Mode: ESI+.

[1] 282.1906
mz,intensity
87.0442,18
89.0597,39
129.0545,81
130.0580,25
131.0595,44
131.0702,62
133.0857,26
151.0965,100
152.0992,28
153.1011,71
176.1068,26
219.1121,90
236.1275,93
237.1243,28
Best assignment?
Tentative composition C12H28NO6+. RT = 88 s

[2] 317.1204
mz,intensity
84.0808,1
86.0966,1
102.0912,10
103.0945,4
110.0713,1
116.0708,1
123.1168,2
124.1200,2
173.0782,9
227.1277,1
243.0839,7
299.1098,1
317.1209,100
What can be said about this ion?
Low-mass fragments fit 123.1168 C9H15+, 116.0708 C5H10NO2+, 102.0912 C5H12NO+, 86.0966 C5H12N+, 84.0808 C5H10N+. RT = 105 s

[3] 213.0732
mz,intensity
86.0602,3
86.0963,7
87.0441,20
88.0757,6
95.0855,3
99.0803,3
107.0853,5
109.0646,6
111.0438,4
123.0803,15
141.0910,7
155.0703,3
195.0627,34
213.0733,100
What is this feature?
Precursor loses H2O to 195.0627. Low-mass fragments fit 141.0910 C8H13O2+, 99.0803 C6H11O+, 87.0441 C4H7O2+. RT = 102 s

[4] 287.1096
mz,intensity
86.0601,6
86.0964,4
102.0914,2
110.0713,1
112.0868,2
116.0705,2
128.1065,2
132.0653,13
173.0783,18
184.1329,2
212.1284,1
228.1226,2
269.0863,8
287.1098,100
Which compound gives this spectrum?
Low-mass fragments fit 132.0653 C5H10NO3+, 116.0705 C5H10NO2+, 112.0868 C5H10N3+, 102.0914 C5H12NO+, 86.0964 C5H12N+, 86.0601 C4H8NO+. Often a marker: 86.0964 (leucine or isoleucine immonium); isomers are possible. RT = 111 s

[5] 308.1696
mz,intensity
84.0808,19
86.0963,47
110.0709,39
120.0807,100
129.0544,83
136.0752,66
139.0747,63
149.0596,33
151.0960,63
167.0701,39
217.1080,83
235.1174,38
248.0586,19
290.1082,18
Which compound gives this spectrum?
Tentative composition C13H26NO7+. RT = 91 s.
Annotated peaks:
129.0544 C6H9O3+
139.0747 C8H11O2+
149.0596 C9H9O2+
151.0960 C6H15O4+
167.0701 C9H11O3+
235.1174 C10H19O6+ (loss of C3H7NO)

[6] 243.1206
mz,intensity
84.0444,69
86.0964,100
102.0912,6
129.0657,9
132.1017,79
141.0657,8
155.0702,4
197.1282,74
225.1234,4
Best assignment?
Low-mass fragments fit 132.1017 C6H14NO2+, 102.0912 C5H12NO+, 86.0964 C5H12N+, 84.0444 C4H6NO+. Often a marker: 86.0964 (leucine or isoleucine immonium), 84.0444 (glutamate or glutamine fragment); isomers are possible. RT = 115 s

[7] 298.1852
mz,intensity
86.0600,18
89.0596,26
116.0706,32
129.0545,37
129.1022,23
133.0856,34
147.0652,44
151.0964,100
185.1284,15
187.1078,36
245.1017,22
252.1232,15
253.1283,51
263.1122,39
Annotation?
Ranked ion formulas (unconfirmed): C12H28NO7+ 0.16. Precursor loses C2H7N to 253.1283. Low-mass fragments fit 129.1022 C6H13N2O+, 116.0706 C5H10NO2+, 89.0596 C4H9O2+, 86.0600 C4H8NO+. Often a marker: 89.0596 (polyethylene glycol unit); isomers are possible. RT = 36 s

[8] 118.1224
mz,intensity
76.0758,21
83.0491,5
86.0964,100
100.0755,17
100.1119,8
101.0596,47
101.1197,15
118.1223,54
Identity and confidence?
C6H16NO+; most likely C6H15NO as [M+H]+. No structure assigned. RT = 20 s.
Annotated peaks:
76.0758 C3H10NO+ (loss of C3H6)
86.0964 C5H12N+ (loss of CH4O)
100.1119 C6H14N+ (loss of H2O)
118.1223 precursor
Ranked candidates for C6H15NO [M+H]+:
N,N-diethylethanamine oxide, CC[N+]([O-])(CC)CC: 0.23
N-propylpropan-1-amine oxide, CCC[NH+]([O-])CCC: 0.06
not listed: 0.71

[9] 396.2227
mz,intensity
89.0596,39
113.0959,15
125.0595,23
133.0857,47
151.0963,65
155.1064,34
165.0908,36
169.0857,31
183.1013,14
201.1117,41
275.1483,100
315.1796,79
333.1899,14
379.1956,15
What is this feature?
Ranked ion formulas (unconfirmed): C17H34NO9+ 0.76; C18H38NO4S2+ 0.16. If right, neutral C17H30O9, [M+NH4]+. Assuming C17H34NO9+: main product ions: 379.1956 C17H31O9+, 333.1899 C16H29O7+, 315.1796 C16H27O6+, 275.1483 C13H23O6+, 201.1117 C10H17O4+, 183.1013 C10H15O3+, 169.0857 C9H13O3+, 165.0908 C10H13O2+, 155.1064 C9H15O2+, 151.0963 C6H15O4+, 133.0857 C6H13O3+, 125.0595 C7H9O2+, 113.0959 C7H13O+, 89.0596 C4H9O2+. Precursor loses NH3 to 379.1956. RT = 130 s

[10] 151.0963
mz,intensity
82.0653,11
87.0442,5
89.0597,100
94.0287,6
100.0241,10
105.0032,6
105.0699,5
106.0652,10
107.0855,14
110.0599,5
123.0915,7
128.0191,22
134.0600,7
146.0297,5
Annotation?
Low-mass fragments fit 123.0915 C7H11N2+, 106.0652 C7H8N+, 89.0597 C4H9O2+, 82.0653 C5H8N+. Often a marker: 89.0597 (polyethylene glycol unit); isomers are possible. RT = 60 s

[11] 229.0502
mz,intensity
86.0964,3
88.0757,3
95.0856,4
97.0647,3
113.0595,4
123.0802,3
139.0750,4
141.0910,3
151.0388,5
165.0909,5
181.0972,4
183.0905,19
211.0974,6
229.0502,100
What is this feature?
Low-mass fragments fit 88.0757 C4H10NO+. RT = 108 s

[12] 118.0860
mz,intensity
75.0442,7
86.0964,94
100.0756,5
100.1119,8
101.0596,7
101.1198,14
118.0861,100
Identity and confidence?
Composition C5H12NO2+; not identified further. RT = 27 s

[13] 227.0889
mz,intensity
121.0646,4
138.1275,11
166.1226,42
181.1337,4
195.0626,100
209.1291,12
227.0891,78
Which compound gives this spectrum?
Tentative composition C9H16NaO5+. A better scan would help confirm this. RT = 132 s.
Annotated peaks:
195.0626 C8H12NaO4+ (loss of CH4O)
227.0891 precursor

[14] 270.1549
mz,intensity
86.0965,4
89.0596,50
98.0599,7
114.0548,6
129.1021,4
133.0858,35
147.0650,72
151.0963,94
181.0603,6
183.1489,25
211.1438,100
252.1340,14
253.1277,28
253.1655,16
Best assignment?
C10H24NO7+; most likely C10H20O7 as [M+NH4]+. No structure assigned. RT = 37 s.
Annotated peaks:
89.0596 C4H9O2+
133.0858 C6H13O3+
147.0650 C6H11O4+
151.0963 C6H15O4+
253.1277 C10H21O7+ (loss of NH3)

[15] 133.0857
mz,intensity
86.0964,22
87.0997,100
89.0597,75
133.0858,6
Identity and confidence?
Low-mass fragments fit 89.0597 C4H9O2+. Often a marker: 89.0597 (polyethylene glycol unit); isomers are possible. RT = 28 s

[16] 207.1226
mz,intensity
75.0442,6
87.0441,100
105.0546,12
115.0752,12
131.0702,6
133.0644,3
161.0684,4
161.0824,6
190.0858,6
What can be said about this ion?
C9H19O5+; most likely C9H18O5 as [M+H]+. No structure assigned. RT = 116 s.
Annotated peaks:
75.0442 C3H7O2+
87.0441 C4H7O2+
105.0546 C4H9O3+
115.0752 C6H11O2+ (loss of C3H8O3)
131.0702 C6H11O3+ (loss of C3H8O2)

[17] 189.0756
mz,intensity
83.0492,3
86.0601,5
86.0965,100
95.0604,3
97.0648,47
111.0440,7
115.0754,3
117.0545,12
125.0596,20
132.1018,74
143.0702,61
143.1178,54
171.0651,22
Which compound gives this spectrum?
Precursor loses H2O to 171.0651, CH2O2 to 143.0702, CH2O2 + H2O to 125.0596. Low-mass fragments fit 143.0702 C7H11O3+, 125.0596 C7H9O2+, 117.0545 C5H9O3+, 111.0440 C6H7O2+, 97.0648 C6H9O+, 86.0601 C4H8NO+. RT = 40 s

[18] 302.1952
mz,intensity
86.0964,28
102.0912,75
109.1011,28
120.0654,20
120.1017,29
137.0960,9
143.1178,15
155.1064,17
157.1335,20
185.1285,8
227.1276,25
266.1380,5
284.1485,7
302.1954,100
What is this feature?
Tentative composition C15H28NO5+. RT = 104 s.
Annotated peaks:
86.0964 C5H12N+
102.0912 C5H12NO+
109.1011 C8H13+
120.0654 C4H10NO3+
120.1017 C5H14NO2+
137.0960 C9H13O+
155.1064 C9H15O2+
227.1276 C12H19O4+ (loss of C3H9NO)
302.1954 precursor

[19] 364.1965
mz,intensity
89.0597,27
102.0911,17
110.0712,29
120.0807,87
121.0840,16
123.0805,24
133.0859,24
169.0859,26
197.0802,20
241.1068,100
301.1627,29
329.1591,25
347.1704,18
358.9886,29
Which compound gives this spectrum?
Tentative composition C16H30NO8+. RT = 133 s.
Annotated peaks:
89.0597 C4H9O2+
123.0805 C8H11O+
133.0859 C6H13O3+
169.0859 C9H13O3+
197.0802 C10H13O4+
301.1627 C15H25O6+ (loss of CH5NO2)
329.1591 C16H25O7+ (loss of H2O + NH3)
347.1704 C16H27O8+ (loss of NH3)

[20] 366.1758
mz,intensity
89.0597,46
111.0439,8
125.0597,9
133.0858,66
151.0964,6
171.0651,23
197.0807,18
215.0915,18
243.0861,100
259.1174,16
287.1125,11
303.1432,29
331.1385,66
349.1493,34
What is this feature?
Precursor loses NH3 to 349.1493, H2O + NH3 to 331.1385. Low-mass fragments fit 133.0858 C6H13O3+, 125.0597 C7H9O2+, 111.0439 C6H7O2+, 89.0597 C4H9O2+. Often a marker: 133.0858 (polyethylene glycol unit), 89.0597 (polyethylene glycol unit); isomers are possible. RT = 130 s

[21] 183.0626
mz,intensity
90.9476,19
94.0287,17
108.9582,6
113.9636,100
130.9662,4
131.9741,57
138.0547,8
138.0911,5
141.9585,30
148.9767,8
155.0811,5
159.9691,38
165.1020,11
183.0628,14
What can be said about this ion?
Tentative composition C7H12NaO4+. Much of the strong signal is not assigned to this ion. RT = 67 s

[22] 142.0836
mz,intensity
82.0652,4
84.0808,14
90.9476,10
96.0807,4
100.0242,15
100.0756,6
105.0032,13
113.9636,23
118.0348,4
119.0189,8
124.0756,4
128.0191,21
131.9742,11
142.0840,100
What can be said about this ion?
Tentative composition C5H13NNaO2+. This ion alone may not settle the call. RT = 20 s

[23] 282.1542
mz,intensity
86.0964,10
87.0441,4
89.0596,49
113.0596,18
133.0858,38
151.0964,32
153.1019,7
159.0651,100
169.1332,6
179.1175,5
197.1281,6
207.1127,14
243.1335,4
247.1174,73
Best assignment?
C11H24NO7+; most likely C11H20O7 as [M+NH4]+. No structure assigned. RT = 111 s.
Annotated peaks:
87.0441 C4H7O2+
89.0596 C4H9O2+
113.0596 C6H9O2+
133.0858 C6H13O3+
151.0964 C6H15O4+
247.1174 C11H19O6+ (loss of H2O + NH3)

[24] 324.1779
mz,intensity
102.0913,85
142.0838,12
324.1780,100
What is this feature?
Tentative composition C15H27NNaO5+. RT = 97 s.
Annotated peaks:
102.0913 C5H12NO+
142.0838 C5H13NNaO2+
324.1780 precursor

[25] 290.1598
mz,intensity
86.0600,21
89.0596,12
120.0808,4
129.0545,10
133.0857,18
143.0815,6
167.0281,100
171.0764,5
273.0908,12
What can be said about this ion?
Tentative composition C13H24NO6+. A better scan would help confirm this. Much of the strong signal is not assigned to this ion. RT = 120 s

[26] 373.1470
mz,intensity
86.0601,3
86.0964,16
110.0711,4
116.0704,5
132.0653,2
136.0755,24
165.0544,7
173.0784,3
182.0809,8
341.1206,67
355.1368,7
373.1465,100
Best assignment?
Ranked ion formulas (unconfirmed): C13H21N6O7+ 0.27. Precursor loses H2O to 355.1368, CH4O to 341.1206. Low-mass fragments fit 136.0755 C8H10NO+, 116.0704 C5H10NO2+, 110.0711 C5H8N3+, 86.0964 C5H12N+. Often a marker: 136.0755 (tyrosine immonium), 86.0964 (leucine or isoleucine immonium); isomers are possible. RT = 119 s

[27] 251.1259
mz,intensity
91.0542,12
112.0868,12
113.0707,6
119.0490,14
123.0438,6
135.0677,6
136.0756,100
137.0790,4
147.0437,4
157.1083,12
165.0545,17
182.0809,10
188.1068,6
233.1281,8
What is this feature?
Low-mass fragments fit 113.0707 C5H9N2O+, 112.0868 C5H10N3+, 91.0542 C7H7+. RT = 46 s

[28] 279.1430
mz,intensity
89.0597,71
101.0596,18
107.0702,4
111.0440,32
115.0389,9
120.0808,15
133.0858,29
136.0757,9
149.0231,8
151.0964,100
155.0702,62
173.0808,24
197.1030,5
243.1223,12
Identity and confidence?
Ranked ion formulas (unconfirmed): C12H23O7+ 0.38. Precursor loses 2 H2O to 243.1223, C6H10O4 to 133.0858. Low-mass fragments fit 136.0757 C8H10NO+, 133.0858 C6H13O3+, 120.0808 C8H10N+, 115.0389 C5H7O3+, 111.0440 C6H7O2+, 101.0596 C5H9O2+, 89.0597 C4H9O2+. Often a marker: 133.0858 (polyethylene glycol unit), 89.0597 (polyethylene glycol unit); isomers are possible. RT = 90 s

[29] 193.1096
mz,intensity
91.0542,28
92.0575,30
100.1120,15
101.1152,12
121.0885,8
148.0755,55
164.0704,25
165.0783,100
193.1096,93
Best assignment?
Precursor loses C2H4 to 165.0783. Low-mass fragments fit 100.1120 C6H14N+. RT = 103 s

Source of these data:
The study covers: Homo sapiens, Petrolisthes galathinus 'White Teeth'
Acquired on: Q Exactive
This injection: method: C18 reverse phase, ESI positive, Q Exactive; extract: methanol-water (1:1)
Title: phase2 1000 teeth
Tags: Teeth, Stains
MassIVE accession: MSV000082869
